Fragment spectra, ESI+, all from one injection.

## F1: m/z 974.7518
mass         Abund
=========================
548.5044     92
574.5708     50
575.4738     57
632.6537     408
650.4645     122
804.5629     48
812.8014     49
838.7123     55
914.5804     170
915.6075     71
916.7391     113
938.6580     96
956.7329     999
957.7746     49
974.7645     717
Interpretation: Tentative composition C54H104NO13+. A better scan would help confirm this. tR 24.1 min.

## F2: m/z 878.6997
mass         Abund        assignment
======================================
184.0403     999          C11H6NO2+
817.7302     52
818.6942     634          C51H95O5P+•
819.7070     476
Interpretation: Likely the lipid PC O-44:5 (C52H96NO7P, [M+H]+). A better scan would help confirm this. tR 24.1 min.

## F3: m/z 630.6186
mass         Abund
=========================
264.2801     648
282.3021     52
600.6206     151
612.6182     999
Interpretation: Tentative composition C42H80NO2+. A better scan would help confirm this. Much of the strong signal is not assigned to this ion. tR 24.5 min.

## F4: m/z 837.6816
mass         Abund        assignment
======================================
146.9821     101          C2H5NaO4P+
654.6171     999
778.6090     427          C44H86NNaO6P+
Interpretation: Likely the lipid SM 42:1;O2 (C47H95N2O6P, [M+Na]+). tR 24.4 min.

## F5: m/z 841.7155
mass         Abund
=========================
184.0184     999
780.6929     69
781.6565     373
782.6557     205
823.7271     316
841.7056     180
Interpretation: Tentative composition C49H98N2O6P+. A better scan would help confirm this. tR 24.4 min.

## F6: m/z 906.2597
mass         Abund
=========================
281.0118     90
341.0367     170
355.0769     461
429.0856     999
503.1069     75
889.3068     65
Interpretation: Reads as siloxane background ion. A better scan would help confirm this. tR 24.3 min.

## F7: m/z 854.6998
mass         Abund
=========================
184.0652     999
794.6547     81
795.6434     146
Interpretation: Tentative composition C50H97NO7P+. A better scan would help confirm this. tR 24.2 min.

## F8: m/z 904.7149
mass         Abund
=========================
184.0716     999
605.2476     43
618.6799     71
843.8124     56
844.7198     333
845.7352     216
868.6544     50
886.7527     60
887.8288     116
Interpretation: Tentative composition C54H99NO7P+. tR 24.1 min.

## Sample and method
Species: Homo sapiens
Instrument: LTQ Velos ETD
Study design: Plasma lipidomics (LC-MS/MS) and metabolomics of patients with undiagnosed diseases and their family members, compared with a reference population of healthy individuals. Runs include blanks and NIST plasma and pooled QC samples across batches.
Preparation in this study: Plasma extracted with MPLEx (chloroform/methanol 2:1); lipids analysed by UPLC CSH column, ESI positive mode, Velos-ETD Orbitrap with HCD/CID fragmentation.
Sample: method: LC-MS/MS lipidomics, positive mode; clinical group: undiagnosed disease network participant (proband or relative); material: blood plasma
Study: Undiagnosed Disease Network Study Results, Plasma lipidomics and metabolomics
